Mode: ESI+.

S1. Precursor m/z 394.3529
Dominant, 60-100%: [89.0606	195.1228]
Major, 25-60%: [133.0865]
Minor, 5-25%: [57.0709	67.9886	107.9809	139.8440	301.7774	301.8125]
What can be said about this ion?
Composition C21H48NO5+; not identified further. A better scan would help confirm this. Retention time: 140 s. Collision energy 40.

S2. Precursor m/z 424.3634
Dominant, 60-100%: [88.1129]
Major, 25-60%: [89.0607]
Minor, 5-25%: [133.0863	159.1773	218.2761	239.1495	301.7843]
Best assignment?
Ion formula probably C22H50NO6+. Likely class: Organooxygen compounds. Retention time: 139 s. Collision energy 40.

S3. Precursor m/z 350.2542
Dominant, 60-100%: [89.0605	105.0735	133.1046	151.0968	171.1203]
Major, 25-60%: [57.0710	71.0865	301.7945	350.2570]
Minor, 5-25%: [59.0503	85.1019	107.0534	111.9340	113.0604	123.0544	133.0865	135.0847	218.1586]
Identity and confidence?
Small ions: 133.0865 C6H13O3+, 113.0604 C6H9O2+, 89.0605 C4H9O2+, 85.1019 C6H13+, 71.0865 C5H11+. Formula: undetermined. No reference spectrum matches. The spectrum may be mixed. Retention time: 139 s. Collision energy 40.

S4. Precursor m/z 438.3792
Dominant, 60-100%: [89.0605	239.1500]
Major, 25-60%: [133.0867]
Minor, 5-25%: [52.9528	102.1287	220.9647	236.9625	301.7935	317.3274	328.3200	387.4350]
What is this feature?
Ion formula probably C23H52NO6+. Likely class: Organooxygen compounds. Retention time: 134 s. Collision energy 40.

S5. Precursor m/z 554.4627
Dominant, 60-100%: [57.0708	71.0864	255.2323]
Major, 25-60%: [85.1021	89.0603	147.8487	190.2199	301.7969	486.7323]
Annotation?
Assigned ions: 71.0864 C5H11+, 57.0708 C4H9+. Ion C29H64NO8+, likely [M+NH4]+ of C29H60O8; structure open. Likely class: Organooxygen compounds. Retention time: 138 s. Collision energy 40.
Possible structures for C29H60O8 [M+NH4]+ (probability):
- CCCCCCCCCCCCCCCOCCOCCOCCOCCOCCOCCOCCO (13%)
- CCCCCCCCCCCCOCCOCCOCCOCCOCCOCCOCCOC(C)C (3%)
- CCCCCCCCCCCCCOCCOCCOCCOCCOCCOCCOCCOCC (3%)
- none of these (81%)

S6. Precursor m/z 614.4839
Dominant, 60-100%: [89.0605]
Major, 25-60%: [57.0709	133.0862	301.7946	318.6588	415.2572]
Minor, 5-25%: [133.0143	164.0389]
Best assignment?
Fragments: 415.2572 C18H39O10+, 133.0862 C6H13O3+, 89.0605 C4H9O2+, 57.0709 C4H9+. [M+NH4]+ of C31H64O10; a weak lead is CCCCCCCCCCCCCOCCOCCOCCOCCOCCOCCOCCOCCOCCO or something close to it. Likely class: Organooxygen compounds. Retention time: 133 s. Collision energy 40.
Possible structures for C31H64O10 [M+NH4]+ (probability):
- CCCCCCCCCCCCCOCCOCCOCCOCCOCCOCCOCCOCCOCCO (52%)
- CCCCCCCOCCOCCOCCOCCOCCOCCOCCOCCOCCOCCCCCC (5%)
- none of these (43%)

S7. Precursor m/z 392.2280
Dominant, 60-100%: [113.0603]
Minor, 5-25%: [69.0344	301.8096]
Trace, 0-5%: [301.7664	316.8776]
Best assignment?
Main product ions: 113.0603 C6H9O2+, 69.0344 C4H5O+. [M+NH4]+ of C18H30O8; a weak lead is C=C(C)C(=O)OCCOCCOCCOCCOCCOC(=O)C(=C)C or something close to it. Retention time: 137 s. Collision energy 40.
Possible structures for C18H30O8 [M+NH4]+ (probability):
- C=C(C)C(=O)OCCOCCOCCOCCOCCOC(=O)C(=C)C (37%)
- none of these (63%)

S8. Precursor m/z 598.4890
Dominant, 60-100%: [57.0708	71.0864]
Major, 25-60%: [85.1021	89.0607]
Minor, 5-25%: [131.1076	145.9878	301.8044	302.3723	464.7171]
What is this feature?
Fragments: 71.0864 C5H11+, 57.0708 C4H9+. [M+NH4]+ of C31H64O9; a weak lead is CCCCCCCCCCCCCCCOCCOCCOCCOCCOCCOCCOCCOCCO or something close to it. Retention time: 138 s. Collision energy 40.
Possible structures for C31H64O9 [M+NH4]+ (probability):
- CCCCCCCCCCCCCCCOCCOCCOCCOCCOCCOCCOCCOCCO (58%)
- none of these (42%)

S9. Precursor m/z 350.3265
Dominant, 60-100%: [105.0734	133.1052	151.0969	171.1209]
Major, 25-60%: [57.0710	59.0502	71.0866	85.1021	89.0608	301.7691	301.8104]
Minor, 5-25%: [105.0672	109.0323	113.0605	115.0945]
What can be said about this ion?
Fragment formulas: 151.0969 C6H15O4+, 113.0605 C6H9O2+, 85.1021 C6H13+, 71.0866 C5H11+, 59.0502 C3H7O+, 57.0710 C4H9+. Composition C19H44NO4+; not identified further. Much of the strong signal is not assigned to this ion. Retention time: 141 s. Collision energy 40.

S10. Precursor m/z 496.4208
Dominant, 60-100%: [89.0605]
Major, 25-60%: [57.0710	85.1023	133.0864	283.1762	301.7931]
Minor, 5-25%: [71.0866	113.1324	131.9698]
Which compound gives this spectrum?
Fragment formulas: 283.1762 C12H27O7+, 85.1023 C6H13+, 71.0866 C5H11+, 57.0710 C4H9+. [M+NH4]+ of C26H54O7; a weak lead is 3,6,9,12,15,18-Hexaoxadotriacontan-1-ol, CCCCCCCCCCCCCCOCCOCCOCCOCCOCCOCCO or something close to it. Likely class: Organooxygen compounds. Retention time: 138 s. Collision energy 40.
Possible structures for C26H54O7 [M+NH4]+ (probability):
- 3,6,9,12,15,18-Hexaoxadotriacontan-1-ol, CCCCCCCCCCCCCCOCCOCCOCCOCCOCCOCCO (28%)
- none of these (72%)

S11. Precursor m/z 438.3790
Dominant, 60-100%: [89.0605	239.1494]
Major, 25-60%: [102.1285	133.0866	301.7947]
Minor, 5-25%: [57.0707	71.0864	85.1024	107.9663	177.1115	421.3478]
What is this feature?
Assigned ions: 85.1024 C6H13+, 71.0864 C5H11+, 57.0707 C4H9+. Ion formula probably C23H52NO6+. Likely class: Organooxygen compounds. Retention time: 142 s. Collision energy 40.

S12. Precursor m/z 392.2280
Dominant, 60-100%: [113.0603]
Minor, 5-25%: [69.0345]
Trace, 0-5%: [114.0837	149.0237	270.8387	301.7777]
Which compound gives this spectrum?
Peaks explained: 113.0603 C6H9O2+, 69.0345 C4H5O+. [M+NH4]+ of C18H30O8; a weak lead is C=C(C)C(=O)OCCOCCOCCOCCOCCOC(=O)C(=C)C or something close to it. Retention time: 133 s. Collision energy 40.
Possible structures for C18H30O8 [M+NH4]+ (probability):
- C=C(C)C(=O)OCCOCCOCCOCCOCCOC(=O)C(=C)C (37%)
- none of these (63%)

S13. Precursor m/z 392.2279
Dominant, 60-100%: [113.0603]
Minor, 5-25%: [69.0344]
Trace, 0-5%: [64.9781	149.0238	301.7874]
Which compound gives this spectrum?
Peaks explained: 113.0603 C6H9O2+, 69.0344 C4H5O+. [M+NH4]+ of C18H30O8; a weak lead is C=C(C)C(=O)OCCOCCOCCOCCOCCOC(=O)C(=C)C or something close to it. Retention time: 141 s. Collision energy 40.
Possible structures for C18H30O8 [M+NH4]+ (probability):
- C=C(C)C(=O)OCCOCCOCCOCCOCCOC(=O)C(=C)C (37%)
- none of these (63%)

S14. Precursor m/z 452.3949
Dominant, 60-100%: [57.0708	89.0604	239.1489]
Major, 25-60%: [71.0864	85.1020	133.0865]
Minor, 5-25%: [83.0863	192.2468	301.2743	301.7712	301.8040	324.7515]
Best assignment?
Fragments: 85.1020 C6H13+, 71.0864 C5H11+, 57.0708 C4H9+. [M+NH4]+ of C24H50O6; a weak lead is CCCCCCCCCCCCCCOCCOCCOCCOCCOCCO or something close to it. Likely class: Organooxygen compounds. Retention time: 133 s. Collision energy 40.
Possible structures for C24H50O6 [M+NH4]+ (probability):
- CCCCCCCCCCCCCCOCCOCCOCCOCCOCCO (38%)
- none of these (62%)

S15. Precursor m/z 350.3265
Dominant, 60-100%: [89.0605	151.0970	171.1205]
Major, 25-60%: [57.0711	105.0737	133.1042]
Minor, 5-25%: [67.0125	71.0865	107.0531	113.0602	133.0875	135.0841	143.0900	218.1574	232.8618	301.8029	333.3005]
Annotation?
Peaks explained: 151.0970 C6H15O4+, 113.0602 C6H9O2+, 71.0865 C5H11+, 57.0711 C4H9+. [M+NH4]+ of C19H40O4; a weak lead is 2-[2-(2-tridecoxyethoxy)ethoxy]ethanol, CCCCCCCCCCCCCOCCOCCOCCO or something close to it. Retention time: 136 s. Collision energy 40.

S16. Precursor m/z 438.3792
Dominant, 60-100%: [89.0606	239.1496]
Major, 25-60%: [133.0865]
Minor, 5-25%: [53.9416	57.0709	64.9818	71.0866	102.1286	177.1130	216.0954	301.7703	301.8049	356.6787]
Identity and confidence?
Fragments: 239.1496 C10H23O6+, 71.0866 C5H11+, 57.0709 C4H9+. Ion C23H52NO6+, likely [M+NH4]+ of C23H48O6; structure open. Likely class: Organooxygen compounds. Retention time: 138 s. Collision energy 40.
Possible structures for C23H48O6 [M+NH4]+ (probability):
- 2-[2-[2-[2-(2-tridecoxyethoxy)ethoxy]ethoxy]ethoxy]ethanol, CCCCCCCCCCCCCOCCOCCOCCOCCOCCO (13%)
- CCCCCCCCCCCC(C)OCCOCCOCCOCCOCCO (in silico) (8%)
- CCCCCCCC(CCCCC)OCCOCCOCCOCCOCCO (3%)
- none of these (76%)

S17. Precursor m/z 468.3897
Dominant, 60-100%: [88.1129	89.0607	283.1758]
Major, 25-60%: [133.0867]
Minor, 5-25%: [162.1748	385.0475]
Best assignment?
Ion formula probably C24H54NO7+. Likely class: Organooxygen compounds. Retention time: 141 s. Collision energy 40.

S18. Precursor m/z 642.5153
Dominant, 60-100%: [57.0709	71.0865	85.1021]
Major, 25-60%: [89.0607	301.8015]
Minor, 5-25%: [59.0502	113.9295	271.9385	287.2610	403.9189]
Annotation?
Fragment formulas: 89.0607 C4H9O2+, 85.1021 C6H13+, 71.0865 C5H11+, 59.0502 C3H7O+, 57.0709 C4H9+. Ion formula probably C33H72NO10+. Retention time: 136 s. Collision energy 40.
Possible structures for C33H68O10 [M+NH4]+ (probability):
- CCCCCCCCCCCCCCCOCCOCCOCCOCCOCCOCCOCCOCCOCCO (22%)
- CCCCCCCCCCCCCOCCOCCOCCOCCOCCOCCOCCOCCOCCOCC (6%)
- CCCCCCCCCCCCOCC(C)OCC(C)OCC(C)OCCOCCOCCOCCOCCOCCO (3%)
- none of these (69%)

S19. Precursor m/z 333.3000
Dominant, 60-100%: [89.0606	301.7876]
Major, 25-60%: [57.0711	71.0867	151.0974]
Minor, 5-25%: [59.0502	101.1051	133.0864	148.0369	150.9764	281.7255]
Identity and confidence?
Peaks explained: 151.0974 C6H15O4+, 71.0867 C5H11+. [M+H]+ of C19H40O4; a weak lead is 2-[2-(2-tridecoxyethoxy)ethoxy]ethanol, CCCCCCCCCCCCCOCCOCCOCCO or something close to it. Likely class: Organooxygen compounds. Retention time: 137 s. Collision energy 40.
Possible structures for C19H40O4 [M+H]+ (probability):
- 2-[2-(2-tridecoxyethoxy)ethoxy]ethanol, CCCCCCCCCCCCCOCCOCCOCCO (58%)
- 2-[2-[2-(11-methyldodecoxy)ethoxy]ethoxy]ethanol, CC(C)CCCCCCCCCCOCCOCCOCCO (4%)
- none of these (38%)

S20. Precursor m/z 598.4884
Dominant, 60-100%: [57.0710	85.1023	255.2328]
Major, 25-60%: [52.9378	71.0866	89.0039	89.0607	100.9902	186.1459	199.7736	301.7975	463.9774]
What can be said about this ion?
Main product ions: 255.2328 C16H31O2+, 85.1023 C6H13+, 71.0866 C5H11+, 57.0710 C4H9+. Ion C31H68NO9+, likely [M+NH4]+ of C31H64O9; structure open. Retention time: 134 s. Collision energy 40.
Possible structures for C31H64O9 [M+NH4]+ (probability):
- CCCCCCCCCCCCCCCOCCOCCOCCOCCOCCOCCOCCOCCO (46%)
- none of these (54%)

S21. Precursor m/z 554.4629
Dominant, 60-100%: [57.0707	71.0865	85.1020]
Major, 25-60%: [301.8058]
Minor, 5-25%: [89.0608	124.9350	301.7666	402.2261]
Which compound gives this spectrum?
Peaks explained: 85.1020 C6H13+, 71.0865 C5H11+, 57.0707 C4H9+. Ion C29H64NO8+, likely [M+NH4]+ of C29H60O8; structure open. Likely class: Organooxygen compounds. Retention time: 142 s. Collision energy 40.
Possible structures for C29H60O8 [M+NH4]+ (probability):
- CCCCCCCCCCCCCCCOCCOCCOCCOCCOCCOCCOCCO (13%)
- CCCCCCCCCCCCOCCOCCOCCOCCOCCOCCOCCOC(C)C (3%)
- CCCCCCCCCCCCCOCCOCCOCCOCCOCCOCCOCCOCC (3%)
- none of these (81%)

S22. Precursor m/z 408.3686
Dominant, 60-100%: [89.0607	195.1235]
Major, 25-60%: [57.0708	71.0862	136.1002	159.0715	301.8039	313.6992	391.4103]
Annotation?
Ion formula probably C22H50NO5+. A better scan would help confirm this. Retention time: 136 s. Collision energy 40.
Possible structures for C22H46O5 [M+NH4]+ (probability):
- 2-[2-[2-(2-tetradecoxyethoxy)ethoxy]ethoxy]ethanol, CCCCCCCCCCCCCCOCCOCCOCCOCCO (28%)
- none of these (72%)

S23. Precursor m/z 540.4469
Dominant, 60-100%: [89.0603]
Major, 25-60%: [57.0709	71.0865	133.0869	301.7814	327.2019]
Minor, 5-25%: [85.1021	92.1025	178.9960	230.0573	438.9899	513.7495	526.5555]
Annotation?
Peaks explained: 85.1021 C6H13+, 71.0865 C5H11+, 57.0709 C4H9+. [M+NH4]+ of C28H58O8; a weak lead is CCCCCCCCCCCCCCOCCOCCOCCOCCOCCOCCOCCO or something close to it. Likely class: Organooxygen compounds. Retention time: 136 s. Collision energy 40.
Possible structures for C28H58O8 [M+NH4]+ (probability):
- CCCCCCCCCCCCCCOCCOCCOCCOCCOCCOCCOCCO (60%)
- CCCCCCCCCCOCCOCCOCCOCCOCCOCCOCCOCCCC (6%)
- none of these (34%)

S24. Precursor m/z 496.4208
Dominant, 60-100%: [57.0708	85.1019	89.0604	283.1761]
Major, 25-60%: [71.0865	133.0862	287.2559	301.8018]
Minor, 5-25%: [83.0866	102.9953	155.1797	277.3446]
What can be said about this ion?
Fragment formulas: 283.1761 C12H27O7+, 155.1797 C11H23+, 85.1019 C6H13+, 83.0866 C6H11+, 71.0865 C5H11+, 57.0708 C4H9+. [M+NH4]+ of C26H54O7; a weak lead is 3,6,9,12,15,18-Hexaoxadotriacontan-1-ol, CCCCCCCCCCCCCCOCCOCCOCCOCCOCCOCCO or something close to it. Likely class: Organooxygen compounds. Retention time: 134 s. Collision energy 40.
Possible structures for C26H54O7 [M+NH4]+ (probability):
- 3,6,9,12,15,18-Hexaoxadotriacontan-1-ol, CCCCCCCCCCCCCCOCCOCCOCCOCCOCCOCCO (34%)
- none of these (66%)

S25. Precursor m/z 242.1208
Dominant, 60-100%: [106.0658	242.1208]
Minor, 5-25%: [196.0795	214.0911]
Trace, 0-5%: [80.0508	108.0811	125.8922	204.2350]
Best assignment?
Small ions: 108.0811 C7H10N+, 106.0658 C7H8N+. Ranked ion formulas (unconfirmed): C12H20NO2S+ 0.69. The first would be C12H19NO2S as [M+H]+. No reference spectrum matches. Retention time: 134 s. Collision energy 40.

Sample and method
MS platform: Thermo Q Exactive HF hybrid Orbitrap
Sample metadata: run type: blank
Dataset: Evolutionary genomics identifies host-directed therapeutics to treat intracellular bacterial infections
